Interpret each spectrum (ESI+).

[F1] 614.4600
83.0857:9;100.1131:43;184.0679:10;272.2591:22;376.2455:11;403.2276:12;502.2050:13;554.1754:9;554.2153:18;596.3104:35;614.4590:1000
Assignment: Low-mass fragments fit 100.1131 C6H14N+, 83.0857 C6H11+. RT 1.1 min.

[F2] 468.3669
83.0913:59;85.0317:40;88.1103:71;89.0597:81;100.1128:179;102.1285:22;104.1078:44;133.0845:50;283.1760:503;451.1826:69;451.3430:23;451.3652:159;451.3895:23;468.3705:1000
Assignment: Low-mass fragments fit 104.1078 C5H14NO+, 100.1128 C6H14N+, 89.0597 C4H9O2+. Commonly read as 89.0597 (polyethylene glycol unit), though other structures fit. RT 1.4 min.

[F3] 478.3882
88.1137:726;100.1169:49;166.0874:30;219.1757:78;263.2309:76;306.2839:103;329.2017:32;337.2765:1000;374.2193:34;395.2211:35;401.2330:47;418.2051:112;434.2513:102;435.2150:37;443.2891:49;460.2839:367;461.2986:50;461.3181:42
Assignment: The ion is C29H52NO4+. A better scan would help confirm this. RT 1.5 min.

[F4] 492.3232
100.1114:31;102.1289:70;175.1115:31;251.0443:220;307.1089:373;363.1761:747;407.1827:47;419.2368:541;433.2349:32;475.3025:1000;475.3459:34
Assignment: Best ion formula, uncertain: C28H47NO4P+. The call may need more than this one scan. RT 1.5 min.

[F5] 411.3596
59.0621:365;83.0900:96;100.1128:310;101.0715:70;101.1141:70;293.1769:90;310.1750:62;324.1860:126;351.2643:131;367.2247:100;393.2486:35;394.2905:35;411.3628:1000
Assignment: Low-mass fragments fit 101.0715 C4H9N2O+, 100.1128 C6H14N+. RT 1.7 min.

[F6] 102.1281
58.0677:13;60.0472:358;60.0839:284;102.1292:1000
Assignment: Best ion formula, uncertain: C6H16N+. RT 1.9 min.

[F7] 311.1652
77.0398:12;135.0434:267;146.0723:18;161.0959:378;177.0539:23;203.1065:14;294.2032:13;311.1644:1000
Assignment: [M+H]+ of C20H22O3; best candidate, uncertain: Avobenzone, COc1ccc(C(=O)CC(=O)c2ccc(C(C)(C)C)cc2)cc1. A better scan would help confirm this. Confidence 0.58. RT 2.0 min.
Possible structures for C20H22O3 [M+H]+ (probability): 58% Avobenzone, COc1ccc(C(=O)CC(=O)c2ccc(C(C)(C)C)cc2)cc1; 42% other
Peak formulas, by exact mass: 135.0434: C8H7O2+; 161.0959: C11H13O+; 177.0539: C10H9O3+; 311.1644: C20H23O3+ precursor

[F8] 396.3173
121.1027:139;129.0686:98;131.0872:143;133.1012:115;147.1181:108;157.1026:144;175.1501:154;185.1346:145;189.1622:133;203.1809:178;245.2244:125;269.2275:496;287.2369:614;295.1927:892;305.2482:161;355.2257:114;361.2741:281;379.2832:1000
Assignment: Low-mass fragments fit 133.1012 C10H13+. RT 2.0 min.

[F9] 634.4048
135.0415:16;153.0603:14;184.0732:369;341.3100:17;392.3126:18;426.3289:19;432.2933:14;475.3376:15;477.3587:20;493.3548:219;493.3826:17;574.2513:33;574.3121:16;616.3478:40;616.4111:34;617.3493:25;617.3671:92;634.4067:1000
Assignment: Best ion formula, uncertain: C32H61NO9P+. Class: Glycerophospholipids. Confidence 0.70. RT 2.3 min.
Peak formulas, by exact mass: 184.0732: C5H15NO4P+; 477.3587: C29H49O5+; 493.3548: C29H49O6+; 493.3826: C30H54O3P+; 634.4067: C32H61NO9P+ precursor

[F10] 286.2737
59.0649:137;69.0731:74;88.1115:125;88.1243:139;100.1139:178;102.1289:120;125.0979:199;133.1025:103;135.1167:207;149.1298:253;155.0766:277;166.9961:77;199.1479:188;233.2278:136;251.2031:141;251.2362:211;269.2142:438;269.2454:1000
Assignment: Neutral losses: H2O + NH3 to 251.2362. Low-mass fragments fit 102.1289 C6H16N+, 88.1115 C5H14N+. RT 2.8 min.

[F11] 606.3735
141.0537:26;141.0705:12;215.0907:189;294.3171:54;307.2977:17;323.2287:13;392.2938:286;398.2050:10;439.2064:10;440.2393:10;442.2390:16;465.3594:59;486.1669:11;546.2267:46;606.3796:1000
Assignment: Candidate ion formulas, none certain: C28H58NNaO9P+ (score 0.21, explains 86%). RT 3.0 min.

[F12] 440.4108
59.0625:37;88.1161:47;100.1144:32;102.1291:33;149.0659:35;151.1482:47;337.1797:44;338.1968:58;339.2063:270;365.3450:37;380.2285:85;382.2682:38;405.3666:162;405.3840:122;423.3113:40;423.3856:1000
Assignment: Best ion formula, uncertain: C27H54NO3+. Confidence 0.52. RT 3.1 min.
Peak formulas, by exact mass: 151.1482: C11H19+; 423.3856: C27H51O3+ (loss of NH3)

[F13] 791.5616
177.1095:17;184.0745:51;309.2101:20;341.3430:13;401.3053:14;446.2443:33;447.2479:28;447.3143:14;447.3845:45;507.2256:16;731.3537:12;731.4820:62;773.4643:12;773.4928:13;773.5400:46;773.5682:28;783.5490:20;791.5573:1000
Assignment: Unassigned. RT 3.2 min.

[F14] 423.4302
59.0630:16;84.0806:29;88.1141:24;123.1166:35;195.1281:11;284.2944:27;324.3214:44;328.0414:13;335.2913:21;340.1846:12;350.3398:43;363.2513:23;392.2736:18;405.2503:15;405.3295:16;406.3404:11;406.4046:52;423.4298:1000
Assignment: Best ion formula, uncertain: C27H55N2O+. RT 3.3 min.

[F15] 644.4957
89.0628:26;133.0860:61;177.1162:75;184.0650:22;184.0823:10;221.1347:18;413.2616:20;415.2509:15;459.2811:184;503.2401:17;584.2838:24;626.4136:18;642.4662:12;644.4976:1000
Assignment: Best ion formula, uncertain: C32H70NO11+. Confidence 0.64. RT 3.4 min.
Peak formulas, by exact mass: 133.0860: C6H13O3+; 177.1162: C11H15NO+•; 184.0823: C5H14NO6+; 459.2811: C20H43O11+; 644.4976: C32H70NO11+ precursor

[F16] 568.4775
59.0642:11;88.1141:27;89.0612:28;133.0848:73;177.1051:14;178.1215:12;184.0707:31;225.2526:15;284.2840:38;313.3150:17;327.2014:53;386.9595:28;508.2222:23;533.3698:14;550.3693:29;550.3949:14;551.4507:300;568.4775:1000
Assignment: Best ion formula, uncertain: C30H66NO8+. The call may need more than this one scan. Confidence 0.60. RT 3.4 min.
Possible structures for C30H62O8 [M+NH4]+ (probability): 32% CCCCCCCCCCCCOCCOCCOCCOCCOCCOCCOCCOCCCC; 68% other
Peak formulas, by exact mass: 327.2014: C14H31O8+; 551.4507: C30H63O8+ (loss of NH3); 568.4775: C30H66NO8+ precursor

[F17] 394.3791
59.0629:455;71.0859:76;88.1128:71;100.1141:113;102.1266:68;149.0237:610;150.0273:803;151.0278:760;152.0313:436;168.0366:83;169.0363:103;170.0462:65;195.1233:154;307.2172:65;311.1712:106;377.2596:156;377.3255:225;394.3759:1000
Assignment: Low-mass fragments fit 88.1128 C5H14N+, 71.0859 C5H11+. RT 3.8 min.

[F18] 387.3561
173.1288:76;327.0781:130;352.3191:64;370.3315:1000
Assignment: Best ion formula, uncertain: C22H47N2O3+. Confidence 0.52. RT 4.2 min.
Possible structures for C22H43NO3 [M+NH4]+ (probability): 12% 2-(tetradecanoylamino)octanoic acid, CCCCCCCCCCCCCC(=O)NC(CCCCCC)C(=O)O; 3% N-Palmitoyl isoleucine, CCCCCCCCCCCCCCCC(=O)NC(C(=O)O)C(C)CC; 85% other
Peak formulas, by exact mass: 173.1288: C8H17N2O2+; 352.3191: C22H42NO2+ (loss of H2O + NH3); 370.3315: C22H44NO3+ (loss of NH3)

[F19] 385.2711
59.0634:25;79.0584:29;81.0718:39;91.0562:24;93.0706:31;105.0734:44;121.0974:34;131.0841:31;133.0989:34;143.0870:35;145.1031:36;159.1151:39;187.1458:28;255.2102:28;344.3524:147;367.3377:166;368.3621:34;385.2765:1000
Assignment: Best ion formula, uncertain: C25H37O3+. The call may need more than this one scan. RT 4.4 min.

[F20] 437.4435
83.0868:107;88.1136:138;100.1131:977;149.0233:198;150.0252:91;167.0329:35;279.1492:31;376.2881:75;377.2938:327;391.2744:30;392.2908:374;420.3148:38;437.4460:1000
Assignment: Likely formula C28H56N2O ([M+H]+, ion C28H57N2O+). RT 4.4 min.

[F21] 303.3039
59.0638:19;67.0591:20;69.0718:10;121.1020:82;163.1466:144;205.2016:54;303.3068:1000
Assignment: Best ion formula, uncertain: C22H39+. A better scan would help confirm this. RT 4.5 min.

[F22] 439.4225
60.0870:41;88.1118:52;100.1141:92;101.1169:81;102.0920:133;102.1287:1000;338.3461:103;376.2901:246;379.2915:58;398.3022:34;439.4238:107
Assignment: Candidate ion formulas, none certain: C27H55N2O2+ (score 0.11, explains 34%). Low-mass fragments fit 102.1287 C6H16N+, 102.0920 C5H12NO+, 88.1118 C5H14N+. RT 4.5 min.

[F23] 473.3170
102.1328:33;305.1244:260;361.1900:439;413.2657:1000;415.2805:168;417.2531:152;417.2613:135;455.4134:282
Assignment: Best ion formula, uncertain: C29H46O3P+. A better scan would help confirm this. RT 4.7 min.

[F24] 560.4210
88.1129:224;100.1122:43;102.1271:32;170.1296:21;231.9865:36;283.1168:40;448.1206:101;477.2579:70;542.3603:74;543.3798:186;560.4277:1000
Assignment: Low-mass fragments fit 102.1271 C6H16N+, 100.1122 C6H14N+, 88.1129 C5H14N+. RT 4.7 min.

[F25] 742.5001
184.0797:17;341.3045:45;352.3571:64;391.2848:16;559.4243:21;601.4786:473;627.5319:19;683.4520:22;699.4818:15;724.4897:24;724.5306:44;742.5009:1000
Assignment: Best ion formula, uncertain: C40H73NO9P+. RT 4.9 min.
Peak formulas, by exact mass: 341.3045: C21H41O3+; 352.3571: C23H46NO+; 601.4786: C38H66O3P+; 724.4897: C40H71NO8P+ (loss of H2O); 742.5009: C40H73NO9P+ precursor

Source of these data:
Run type: pooled QC
Study: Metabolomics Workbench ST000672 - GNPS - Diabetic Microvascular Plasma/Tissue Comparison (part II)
